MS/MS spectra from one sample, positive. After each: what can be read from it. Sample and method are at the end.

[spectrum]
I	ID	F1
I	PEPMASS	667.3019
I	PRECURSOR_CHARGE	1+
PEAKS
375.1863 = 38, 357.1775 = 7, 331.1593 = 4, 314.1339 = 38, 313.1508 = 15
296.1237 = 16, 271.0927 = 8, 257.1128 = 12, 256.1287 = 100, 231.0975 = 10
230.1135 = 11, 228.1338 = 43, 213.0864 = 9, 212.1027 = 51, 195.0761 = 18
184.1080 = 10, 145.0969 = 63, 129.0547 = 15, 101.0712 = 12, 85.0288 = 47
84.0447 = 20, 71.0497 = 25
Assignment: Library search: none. Candidate ion formulas, none certain: C27H47N4O15+, score 0.10. By mass alone: 145.0969 C6H13N2O2+, 129.0547 C6H9O3+, 101.0712 C4H9N2O+, 85.0288 C4H5O2+, 84.0447 C4H6NO+. Often a marker: 84.0447 (glutamate or glutamine fragment); isomers are possible. RT 5.7 min.

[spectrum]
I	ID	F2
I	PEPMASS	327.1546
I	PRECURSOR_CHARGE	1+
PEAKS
327.1536 = 100 [precursor], 310.1277 = 2 [C15H20NO6+ loss of NH3], 309.1454 = 8, 219.0274 = 7, 181.0853 = 21 [C10H13O3+ loss of C5H10N2O3]
172.0956 = 3, 156.0762 = 3, 156.0653 = 16 [C7H10NO3+ loss of C8H13NO3], 147.1122 = 18 [C6H15N2O2+ loss of C9H8O4], 138.0546 = 7 [C7H8NO2+ loss of C8H15NO4]
130.0862 = 23 [C6H12NO2+ loss of C9H11NO4], 126.0913 = 7 [C7H12NO+], 116.0705 = 10 [C5H10NO2+], 110.0711 = 3, 98.9841 = 4
89.0597 = 3 [C4H9O2+], 86.0967 = 10 [C5H12N+], 84.0812 = 31 [C5H10N+], 81.0336 = 2 [C5H5O+], 72.0811 = 7 [C4H10N+]
70.0656 = 22 [C4H8N+], 57.0706 = 3 [C4H9+]
Assignment: Ion formula probably C15H23N2O6+. RT 5.7 min.
Ranked candidates for C15H22N2O6 [M+H]+: 14% COC(=O)C1CCCN1C(=O)CC(=O)N1CCCC1C(=O)CO; 86% other

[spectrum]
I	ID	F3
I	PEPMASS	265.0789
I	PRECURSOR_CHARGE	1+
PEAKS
265.0793 = 44 [precursor], 247.2422 = 13, 247.1072 = 9, 242.0072 = 13, 219.0583 = 11
219.0285 = 20, 201.0185 = 10, 192.0648 = 16 [C10H10NO3+ loss of H4NNaO2], 149.0320 = 100 [C5H6N2NaO2+ loss of C5H8O3], 135.1166 = 10
114.0664 = 20, 109.1014 = 9 [C8H13+ loss of C2HN2NaO5], 97.1015 = 13 [C7H13+ loss of C3HN2NaO5], 95.0860 = 14 [C7H11+ loss of C3H3N2NaO5], 86.0967 = 17 [C5H12N+ loss of C5H2NNaO5]
84.0811 = 19 [C5H10N+ loss of C5H4NNaO5], 83.0860 = 17 [C6H11+ loss of C4H3N2NaO5], 81.0703 = 12 [C6H9+ loss of C4H5N2NaO5], 73.0288 = 11 [C3H5O2+ loss of C7H9N2NaO3], 72.0812 = 11 [C4H10N+ loss of C6H4NNaO5]
70.0657 = 22 [C4H8N+ loss of C6H6NNaO5], 69.0705 = 15 [C5H9+ loss of C5H5N2NaO5]
Assignment: C10H14N2NaO5+; most likely C10H14N2O5 as [M+Na]+. No structure assigned. RT 5.8 min.
Ranked candidates for C10H14N2O5 [M+Na]+: 36% Thymidine, Cc1cn(C2CC(O)C(CO)O2)c(=O)[nH]c1=O; 64% other

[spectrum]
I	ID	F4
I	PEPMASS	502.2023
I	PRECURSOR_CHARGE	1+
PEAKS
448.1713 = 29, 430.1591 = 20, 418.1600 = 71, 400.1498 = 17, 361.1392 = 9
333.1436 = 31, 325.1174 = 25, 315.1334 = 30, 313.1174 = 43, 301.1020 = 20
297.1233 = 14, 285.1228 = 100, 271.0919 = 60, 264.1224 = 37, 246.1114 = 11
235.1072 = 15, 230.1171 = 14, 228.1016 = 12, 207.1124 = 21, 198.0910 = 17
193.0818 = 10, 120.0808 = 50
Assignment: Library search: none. No formula scored well. Precursor loses 3 H2O to 448.1713. By mass alone: 120.0808 C8H10N+. Often a marker: 120.0808 (phenylalanine immonium); isomers are possible. RT 5.8 min.

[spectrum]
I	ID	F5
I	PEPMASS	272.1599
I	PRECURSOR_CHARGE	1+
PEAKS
272.1604 = 5 [precursor], 255.1318 = 4, 227.1388 = 3, 226.0824 = 6, 216.0973 = 3
215.1386 = 27 [C10H19N2O3+ loss of C2H3NO], 199.0710 = 19 [C8H11N2O4+ loss of C4H11N], 197.0918 = 26 [C9H13N2O3+ loss of C3H9NO], 173.0918 = 13 [C7H13N2O3+ loss of C5H9NO], 159.0761 = 33 [C6H11N2O3+ loss of C6H11NO]
155.0812 = 51 [C7H11N2O2+ loss of C5H11NO2], 142.0497 = 11 [C6H8NO3+ loss of C6H14N2O], 130.0860 = 3, 130.0498 = 10 [C5H8NO3+ loss of C7H14N2O], 128.0707 = 3
127.0865 = 100 [C6H11N2O+ loss of C6H11NO3], 116.0707 = 4, 98.0966 = 17 [C6H12N+ loss of C6H10N2O4], 86.0968 = 17 [C5H12N+ loss of C7H10N2O4], 84.0811 = 7 [C5H10N+ loss of C7H12N2O4]
72.0813 = 8 [C4H10N+], 70.0657 = 40 [C4H8N+]
Assignment: Tentatively Gly-Pro-Val, CC(C)C(NC(=O)C1CCCN1C(=O)CN)C(=O)O or a related isomer (C12H21N3O4, [M+H]+). Likely class: Polypeptides. RT 5.8 min.
Ranked candidates for C12H21N3O4 [M+H]+: 63% Gly-Pro-Val, CC(C)C(NC(=O)C1CCCN1C(=O)CN)C(=O)O; 37% other

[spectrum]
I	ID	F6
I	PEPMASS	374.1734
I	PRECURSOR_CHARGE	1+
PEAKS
295.2191 = 4, 294.2170 = 100 [C16H28N3O2+ loss of SO3], 294.1822 = 1, 277.1907 = 39 [C16H25N2O2+ loss of H3NO3S], 261.1998 = 1
223.1436 = 17 [C12H19N2O2+ loss of C4H9NO3S], 206.1173 = 32 [C12H16NO2+ loss of C4H12N2O3S], 200.1833 = 1, 199.1799 = 5 [C11H23N2O+ loss of C5H5NO4S], 166.0861 = 4
147.1125 = 9 [C6H15N2O2+], 130.0859 = 7 [C6H12NO2+], 130.0493 = 1, 129.1020 = 5 [C6H13N2O+], 120.0808 = 3
116.0710 = 1, 86.0968 = 12 [C5H12N+], 84.0811 = 6 [C5H10N+], 72.0813 = 23 [C4H10N+], 70.0656 = 6 [C4H8N+]
Assignment: C16H28N3O5S+; most likely C16H27N3O5S as [M+H]+. No structure assigned. RT 5.8 min.
Ranked candidates for C16H27N3O5S [M+H]+: 8% NCCCCNCCCNC(=O)CCc1ccc(OS(=O)(=O)O)cc1 (in silico); 8% NCCCCNCCCNC(=O)CCc1cccc(OS(=O)(=O)O)c1 (in silico); 84% other

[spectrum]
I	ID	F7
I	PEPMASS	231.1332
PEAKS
231.1325 = 2 [precursor], 213.1228 = 7 [C10H17N2O3+ loss of H2O], 189.1230 = 11 [C8H17N2O3+ loss of C2H2O], 185.1282 = 1, 185.0706 = 5
171.1124 = 3, 154.0854 = 1, 153.0544 = 1, 143.1177 = 3, 130.0864 = 1
129.1022 = 2, 126.0912 = 100 [C7H12NO+ loss of C3H7NO3], 114.0914 = 18 [C6H12NO+ (*CCCCNC(C)=O)], 84.0811 = 18 [C5H10N+ loss of C5H9NO4], 72.0813 = 4
72.0446 = 1
Assignment: Likely N,N'-Diacetyl-lysine, CC(=O)NCCCCC(NC(C)=O)C(=O)O (C10H18N2O4, [M+H]+). Likely class: Carboxylic acids and derivatives. RT 5.9 min.
Ranked candidates for C10H18N2O4 [M+H]+: 75% N,N'-Diacetyl-lysine, CC(=O)NCCCCC(NC(C)=O)C(=O)O; 25% other

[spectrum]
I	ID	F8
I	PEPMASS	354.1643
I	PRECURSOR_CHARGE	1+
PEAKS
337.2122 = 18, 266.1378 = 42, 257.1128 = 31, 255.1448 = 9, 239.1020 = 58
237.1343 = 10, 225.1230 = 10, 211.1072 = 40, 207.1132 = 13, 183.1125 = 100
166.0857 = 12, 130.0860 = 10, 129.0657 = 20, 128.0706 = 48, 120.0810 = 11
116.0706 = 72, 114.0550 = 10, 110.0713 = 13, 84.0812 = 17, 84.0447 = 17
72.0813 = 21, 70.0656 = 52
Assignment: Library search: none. No formula scored well. By mass alone: 130.0860 C6H12NO2+, 129.0657 C5H9N2O2+, 128.0706 C6H10NO2+, 120.0810 C8H10N+, 116.0706 C5H10NO2+, 114.0550 C5H8NO2+, 110.0713 C5H8N3+, 84.0812 C5H10N+, 84.0447 C4H6NO+. Often a marker: 84.0812 (lysine or pipecolate immonium), 84.0447 (glutamate or glutamine fragment); isomers are possible. RT 5.9 min.

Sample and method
Species: Mus musculus
Treatment: high-fat diet
Study: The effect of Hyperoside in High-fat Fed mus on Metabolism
